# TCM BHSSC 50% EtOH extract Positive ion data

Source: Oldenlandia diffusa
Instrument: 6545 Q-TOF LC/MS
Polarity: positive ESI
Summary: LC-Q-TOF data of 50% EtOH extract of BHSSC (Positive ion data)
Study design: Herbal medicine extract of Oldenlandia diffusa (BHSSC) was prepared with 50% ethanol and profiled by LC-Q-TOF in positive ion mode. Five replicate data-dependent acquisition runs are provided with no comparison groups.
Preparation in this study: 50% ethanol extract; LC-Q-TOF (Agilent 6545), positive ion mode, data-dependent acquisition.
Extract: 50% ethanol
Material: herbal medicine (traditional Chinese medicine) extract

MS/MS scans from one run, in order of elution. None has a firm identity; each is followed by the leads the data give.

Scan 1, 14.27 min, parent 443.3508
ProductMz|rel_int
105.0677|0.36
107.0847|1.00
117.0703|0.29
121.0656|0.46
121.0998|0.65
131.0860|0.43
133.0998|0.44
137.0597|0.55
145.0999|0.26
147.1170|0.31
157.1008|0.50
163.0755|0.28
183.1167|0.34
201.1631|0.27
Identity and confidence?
Ion formula probably C29H47O3+. (p = 0.85).
Peak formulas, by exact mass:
  107.0847 = C8H11+
  117.0703 = C9H9+
  121.0656 = C8H9O+
  131.0860 = C10H11+
  137.0597 = C8H9O2+
  145.0999 = C11H13+
  147.1170 = C11H15+
  157.1008 = C12H13+
  163.0755 = C10H11O2+
  183.1167 = C14H15+
  201.1631 = C15H21+

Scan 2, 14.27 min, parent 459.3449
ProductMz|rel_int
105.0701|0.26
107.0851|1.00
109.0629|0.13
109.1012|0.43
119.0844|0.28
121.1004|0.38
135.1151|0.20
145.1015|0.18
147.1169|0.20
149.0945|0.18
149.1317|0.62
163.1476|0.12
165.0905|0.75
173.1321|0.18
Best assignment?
Ion formula probably C29H47O4+. (p = 0.61).
Peak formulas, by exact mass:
  105.0701 = C8H9+
  107.0851 = C8H11+
  109.1012 = C8H13+
  119.0844 = C9H11+
  135.1151 = C10H15+
  145.1015 = C11H13+
  147.1169 = C11H15+
  149.0945 = C10H13O+
  149.1317 = C11H17+
  163.1476 = C12H19+
  165.0905 = C10H13O2+
  173.1321 = C13H17+

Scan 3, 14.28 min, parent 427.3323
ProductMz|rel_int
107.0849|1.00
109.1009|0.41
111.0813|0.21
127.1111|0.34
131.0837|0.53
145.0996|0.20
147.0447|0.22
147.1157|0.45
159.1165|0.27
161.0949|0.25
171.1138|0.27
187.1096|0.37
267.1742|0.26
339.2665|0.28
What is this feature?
Candidate ion formulas, none certain: C27H43N2O2+ (score 0.51, explains 83%). If right, neutral C27H42N2O2, [M+H]+. Under C27H43N2O2+: peaks explained: 339.2665 C24H35O+, 267.1742 C19H23O+, 187.1096 C13H15O+, 161.0949 C11H13O+, 159.1165 C12H15+, 147.1157 C11H15+, 147.0447 C9H7O2+, 145.0996 C11H13+, 131.0837 C10H11+, 127.1111 C8H15O+, 111.0813 C7H11O+, 109.1009 C8H13+, 107.0849 C8H11+. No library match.

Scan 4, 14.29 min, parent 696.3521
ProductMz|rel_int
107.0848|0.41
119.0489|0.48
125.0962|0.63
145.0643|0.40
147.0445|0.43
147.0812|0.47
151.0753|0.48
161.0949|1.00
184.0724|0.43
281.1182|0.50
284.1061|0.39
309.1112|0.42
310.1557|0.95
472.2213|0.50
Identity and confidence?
Candidate ion formulas, none certain: C42H50NO8+ (score 0.12, explains 100%). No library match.

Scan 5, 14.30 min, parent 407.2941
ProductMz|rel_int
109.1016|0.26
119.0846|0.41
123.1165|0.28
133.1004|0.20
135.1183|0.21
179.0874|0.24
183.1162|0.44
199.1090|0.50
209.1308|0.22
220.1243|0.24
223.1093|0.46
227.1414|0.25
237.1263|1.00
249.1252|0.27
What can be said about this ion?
Low-mass fragments fit 123.1165 C9H15+, 109.1016 C8H13+. Formula: undetermined. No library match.

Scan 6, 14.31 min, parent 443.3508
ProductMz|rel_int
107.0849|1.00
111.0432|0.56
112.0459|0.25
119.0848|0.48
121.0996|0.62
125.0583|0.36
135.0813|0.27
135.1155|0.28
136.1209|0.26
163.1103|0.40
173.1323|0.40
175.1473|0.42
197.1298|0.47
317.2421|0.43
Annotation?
Ion formula probably C29H47O3+. (p = 0.81).
Peak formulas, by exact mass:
  107.0849 = C8H11+
  111.0432 = C6H7O2+
  119.0848 = C9H11+
  125.0583 = C7H9O2+
  135.0813 = C9H11O+
  135.1155 = C10H15+
  163.1103 = C11H15O+
  173.1323 = C13H17+
  175.1473 = C13H19+

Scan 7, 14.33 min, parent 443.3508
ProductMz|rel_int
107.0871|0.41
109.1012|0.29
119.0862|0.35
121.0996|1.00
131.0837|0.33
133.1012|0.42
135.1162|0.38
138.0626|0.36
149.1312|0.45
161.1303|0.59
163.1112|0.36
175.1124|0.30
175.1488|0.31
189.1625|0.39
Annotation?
Ion formula probably C29H47O3+. (p = 0.89).
Peak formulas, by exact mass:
  109.1012 = C8H13+
  119.0862 = C9H11+
  131.0837 = C10H11+
  135.1162 = C10H15+
  149.1312 = C11H17+
  163.1112 = C11H15O+
  175.1124 = C12H15O+
  175.1488 = C13H19+
  189.1625 = C14H21+

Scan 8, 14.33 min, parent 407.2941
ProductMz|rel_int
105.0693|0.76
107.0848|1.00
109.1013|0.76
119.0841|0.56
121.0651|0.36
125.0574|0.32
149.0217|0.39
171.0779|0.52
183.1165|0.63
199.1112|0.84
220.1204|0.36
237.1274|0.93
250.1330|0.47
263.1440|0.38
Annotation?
Low-mass fragments fit 109.1013 C8H13+, 105.0693 C8H9+. Formula: undetermined. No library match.

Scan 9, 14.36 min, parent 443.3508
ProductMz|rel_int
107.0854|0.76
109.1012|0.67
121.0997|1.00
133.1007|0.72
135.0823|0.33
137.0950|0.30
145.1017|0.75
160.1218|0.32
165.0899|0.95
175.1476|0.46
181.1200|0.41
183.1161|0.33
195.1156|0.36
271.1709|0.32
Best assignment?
Ion formula probably C29H47O3+. (p = 0.59).
Peak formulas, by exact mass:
  107.0854 = C8H11+
  109.1012 = C8H13+
  137.0950 = C9H13O+
  145.1017 = C11H13+
  165.0899 = C10H13O2+
  175.1476 = C13H19+
  181.1200 = C11H17O2+
  183.1161 = C14H15+
  195.1156 = C15H15+

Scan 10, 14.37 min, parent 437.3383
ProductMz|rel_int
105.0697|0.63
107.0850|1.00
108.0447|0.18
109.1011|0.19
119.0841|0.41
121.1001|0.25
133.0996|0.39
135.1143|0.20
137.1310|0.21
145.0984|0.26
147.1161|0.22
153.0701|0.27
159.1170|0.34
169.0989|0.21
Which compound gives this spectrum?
Low-mass fragments fit 159.1170 C12H15+, 147.1161 C11H15+, 109.1011 C8H13+, 107.0850 C8H11+, 105.0697 C8H9+. Formula: undetermined. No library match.

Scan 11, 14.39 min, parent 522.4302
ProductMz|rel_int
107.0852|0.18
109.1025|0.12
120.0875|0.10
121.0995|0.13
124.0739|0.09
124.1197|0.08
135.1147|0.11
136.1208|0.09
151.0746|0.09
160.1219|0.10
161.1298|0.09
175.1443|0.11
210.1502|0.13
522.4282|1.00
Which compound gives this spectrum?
Low-mass fragments fit 107.0852 C8H11+. Formula: undetermined. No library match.

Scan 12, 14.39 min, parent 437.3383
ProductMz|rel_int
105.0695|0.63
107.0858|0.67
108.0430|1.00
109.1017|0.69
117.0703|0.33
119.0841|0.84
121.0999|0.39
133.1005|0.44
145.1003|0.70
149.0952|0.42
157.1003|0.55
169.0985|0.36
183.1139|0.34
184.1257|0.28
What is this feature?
Low-mass fragments fit 117.0703 C9H9+, 109.1017 C8H13+, 107.0858 C8H11+, 105.0695 C8H9+. Formula: undetermined. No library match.

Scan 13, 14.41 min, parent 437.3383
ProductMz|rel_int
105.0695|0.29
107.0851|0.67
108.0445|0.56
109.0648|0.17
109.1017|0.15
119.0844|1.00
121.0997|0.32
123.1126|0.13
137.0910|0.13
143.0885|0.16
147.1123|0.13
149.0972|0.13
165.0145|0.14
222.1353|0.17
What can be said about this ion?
Low-mass fragments fit 109.1017 C8H13+, 107.0851 C8H11+, 105.0695 C8H9+. Formula: undetermined. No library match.

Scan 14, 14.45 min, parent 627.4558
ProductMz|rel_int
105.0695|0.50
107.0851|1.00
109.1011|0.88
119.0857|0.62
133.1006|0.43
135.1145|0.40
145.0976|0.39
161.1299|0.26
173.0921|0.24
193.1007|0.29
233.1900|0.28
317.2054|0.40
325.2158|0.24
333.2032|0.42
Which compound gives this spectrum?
Low-mass fragments fit 119.0857 C9H11+, 109.1011 C8H13+, 107.0851 C8H11+, 105.0695 C8H9+. Formula: undetermined. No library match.

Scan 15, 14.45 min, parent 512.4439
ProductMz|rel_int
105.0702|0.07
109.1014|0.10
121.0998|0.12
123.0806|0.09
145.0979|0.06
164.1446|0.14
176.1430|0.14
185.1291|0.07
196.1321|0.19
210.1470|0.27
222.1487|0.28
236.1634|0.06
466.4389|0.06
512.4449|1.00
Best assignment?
Losses from the precursor: CH2O2 to 466.4389. Low-mass fragments fit 109.1014 C8H13+, 105.0702 C8H9+. Candidate ion formulas, none certain: C29H58N3O4+ (score 0.20, explains 82%). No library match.

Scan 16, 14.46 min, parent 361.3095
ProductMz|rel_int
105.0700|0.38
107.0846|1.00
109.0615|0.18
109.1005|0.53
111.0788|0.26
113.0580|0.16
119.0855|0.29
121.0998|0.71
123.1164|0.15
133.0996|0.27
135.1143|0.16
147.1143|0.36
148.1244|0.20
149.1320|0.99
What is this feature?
Ion formula probably C24H41O2+. (p = 0.67).
Peak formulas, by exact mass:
  105.0700 = C8H9+
  107.0846 = C8H11+
  109.1005 = C8H13+
  111.0788 = C7H11O+
  113.0580 = C6H9O2+
  119.0855 = C9H11+
  123.1164 = C9H15+
  149.1320 = C11H17+

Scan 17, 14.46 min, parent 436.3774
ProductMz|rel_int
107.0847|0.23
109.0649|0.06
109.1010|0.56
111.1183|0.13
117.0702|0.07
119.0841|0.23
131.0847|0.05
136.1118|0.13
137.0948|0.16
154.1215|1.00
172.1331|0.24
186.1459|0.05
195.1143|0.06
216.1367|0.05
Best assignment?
C27H50NO3+; most likely C27H49NO3 as [M+H]+. No structure assigned. (p = 0.85).
Peak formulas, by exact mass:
  107.0847 = C8H11+
  109.0649 = C7H9O+
  109.1010 = C8H13+
  117.0702 = C9H9+
  119.0841 = C9H11+
  131.0847 = C10H11+
  136.1118 = C9H14N+
  137.0948 = C9H13O+
  154.1215 = C9H16NO+
  172.1331 = C9H18NO2+
  216.1367 = C14H18NO+

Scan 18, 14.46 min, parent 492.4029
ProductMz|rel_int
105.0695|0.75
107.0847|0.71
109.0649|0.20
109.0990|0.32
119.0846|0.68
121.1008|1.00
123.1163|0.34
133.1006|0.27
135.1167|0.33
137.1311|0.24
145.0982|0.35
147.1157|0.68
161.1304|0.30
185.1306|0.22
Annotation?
Ion formula probably C30H54NO4+. (p = 0.57).
Peak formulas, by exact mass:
  105.0695 = C8H9+
  107.0847 = C8H11+
  109.0649 = C7H9O+
  119.0846 = C9H11+
  123.1163 = C9H15+
  135.1167 = C10H15+
  137.1311 = C10H17+
  147.1157 = C11H15+
  185.1306 = C14H17+

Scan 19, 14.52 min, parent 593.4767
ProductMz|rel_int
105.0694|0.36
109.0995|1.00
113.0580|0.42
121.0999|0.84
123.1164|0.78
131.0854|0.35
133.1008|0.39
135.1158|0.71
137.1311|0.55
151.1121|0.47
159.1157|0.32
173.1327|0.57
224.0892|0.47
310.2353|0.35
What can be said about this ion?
Low-mass fragments fit 173.1327 C13H17+, 151.1121 C10H15O+, 131.0854 C10H11+, 123.1164 C9H15+, 105.0694 C8H9+. Formula: undetermined. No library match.

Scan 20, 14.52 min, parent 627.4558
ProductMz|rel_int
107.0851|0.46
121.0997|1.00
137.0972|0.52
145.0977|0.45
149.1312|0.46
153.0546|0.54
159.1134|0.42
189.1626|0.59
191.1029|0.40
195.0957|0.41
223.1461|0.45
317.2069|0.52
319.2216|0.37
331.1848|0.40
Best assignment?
Low-mass fragments fit 107.0851 C8H11+. Formula: undetermined. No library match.

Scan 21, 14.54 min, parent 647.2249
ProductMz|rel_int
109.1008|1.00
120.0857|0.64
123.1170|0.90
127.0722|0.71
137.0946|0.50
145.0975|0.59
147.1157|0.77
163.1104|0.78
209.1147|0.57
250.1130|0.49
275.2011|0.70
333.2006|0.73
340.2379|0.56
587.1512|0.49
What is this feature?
Low-mass fragments fit 123.1170 C9H15+, 109.1008 C8H13+. Formula: undetermined. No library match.

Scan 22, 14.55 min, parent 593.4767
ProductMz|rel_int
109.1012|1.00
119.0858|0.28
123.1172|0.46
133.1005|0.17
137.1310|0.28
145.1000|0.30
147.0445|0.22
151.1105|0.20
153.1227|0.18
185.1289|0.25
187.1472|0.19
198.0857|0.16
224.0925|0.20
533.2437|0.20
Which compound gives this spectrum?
Ion formula probably C36H65O6+. (p = 0.54).
Peak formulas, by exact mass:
  109.1012 = C8H13+
  119.0858 = C9H11+
  123.1172 = C9H15+
  137.1310 = C10H17+
  145.1000 = C11H13+
  147.0445 = C9H7O2+
  151.1105 = C10H15O+
  187.1472 = C14H19+

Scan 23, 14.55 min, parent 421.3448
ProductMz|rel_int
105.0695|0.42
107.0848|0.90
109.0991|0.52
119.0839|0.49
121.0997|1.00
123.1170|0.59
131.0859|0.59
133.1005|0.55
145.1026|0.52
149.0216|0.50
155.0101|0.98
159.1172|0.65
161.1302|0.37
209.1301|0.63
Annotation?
Ion formula probably C30H45O+. This ion alone may not settle the call. (p = 0.70).
Peak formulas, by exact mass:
  105.0695 = C8H9+
  107.0848 = C8H11+
  119.0839 = C9H11+
  123.1170 = C9H15+
  131.0859 = C10H11+
  159.1172 = C12H15+
  209.1301 = C16H17+

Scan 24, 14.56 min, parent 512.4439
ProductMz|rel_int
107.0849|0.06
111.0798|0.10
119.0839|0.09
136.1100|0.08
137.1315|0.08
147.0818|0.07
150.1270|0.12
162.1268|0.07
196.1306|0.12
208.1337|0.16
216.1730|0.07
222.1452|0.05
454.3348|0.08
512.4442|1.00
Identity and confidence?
Low-mass fragments fit 150.1270 C10H16N+, 107.0849 C8H11+. Formula: undetermined. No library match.

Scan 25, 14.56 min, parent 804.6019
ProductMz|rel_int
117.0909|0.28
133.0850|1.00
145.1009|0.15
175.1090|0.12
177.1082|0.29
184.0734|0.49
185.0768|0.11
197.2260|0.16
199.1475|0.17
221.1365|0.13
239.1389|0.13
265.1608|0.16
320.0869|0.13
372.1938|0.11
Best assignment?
Low-mass fragments fit 145.1009 C11H13+. Formula: undetermined. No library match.

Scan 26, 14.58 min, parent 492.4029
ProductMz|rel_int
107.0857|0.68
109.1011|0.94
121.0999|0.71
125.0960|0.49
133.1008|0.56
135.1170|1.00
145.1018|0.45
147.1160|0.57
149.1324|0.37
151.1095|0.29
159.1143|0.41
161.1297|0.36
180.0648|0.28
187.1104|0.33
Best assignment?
Ion formula probably C30H54NO4+. (p = 0.83).
Peak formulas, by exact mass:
  107.0857 = C8H11+
  109.1011 = C8H13+
  125.0960 = C8H13O+
  135.1170 = C10H15+
  145.1018 = C11H13+
  147.1160 = C11H15+
  149.1324 = C11H17+
  180.0648 = C9H10NO3+
  187.1104 = C13H15O+

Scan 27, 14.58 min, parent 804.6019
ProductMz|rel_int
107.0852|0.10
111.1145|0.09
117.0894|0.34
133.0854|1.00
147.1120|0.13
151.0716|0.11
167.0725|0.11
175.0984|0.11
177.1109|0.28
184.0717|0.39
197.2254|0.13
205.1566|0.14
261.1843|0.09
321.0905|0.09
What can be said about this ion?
Low-mass fragments fit 107.0852 C8H11+. Formula: undetermined. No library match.

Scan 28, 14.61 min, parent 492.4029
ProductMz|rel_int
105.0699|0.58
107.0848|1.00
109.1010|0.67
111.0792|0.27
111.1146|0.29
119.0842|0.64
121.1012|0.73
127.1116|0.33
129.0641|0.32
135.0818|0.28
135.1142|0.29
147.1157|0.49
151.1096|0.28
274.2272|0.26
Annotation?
Ion formula probably C30H54NO4+. This scan alone may not settle the call. (p = 0.81).
Peak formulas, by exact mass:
  105.0699 = C8H9+
  107.0848 = C8H11+
  109.1010 = C8H13+
  111.0792 = C7H11O+
  119.0842 = C9H11+
  127.1116 = C8H15O+
  147.1157 = C11H15+

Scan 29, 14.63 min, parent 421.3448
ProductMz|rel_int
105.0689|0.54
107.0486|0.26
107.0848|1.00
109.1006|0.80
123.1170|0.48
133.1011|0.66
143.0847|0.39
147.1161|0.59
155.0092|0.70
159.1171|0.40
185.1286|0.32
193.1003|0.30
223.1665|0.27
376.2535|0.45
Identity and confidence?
Ion formula probably C30H45O+. This ion alone may not settle the call. (p = 0.77).
Peak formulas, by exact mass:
  105.0689 = C8H9+
  107.0486 = C7H7O+
  107.0848 = C8H11+
  109.1006 = C8H13+
  123.1170 = C9H15+
  143.0847 = C11H11+
  147.1161 = C11H15+
  159.1171 = C12H15+
  193.1003 = C15H13+
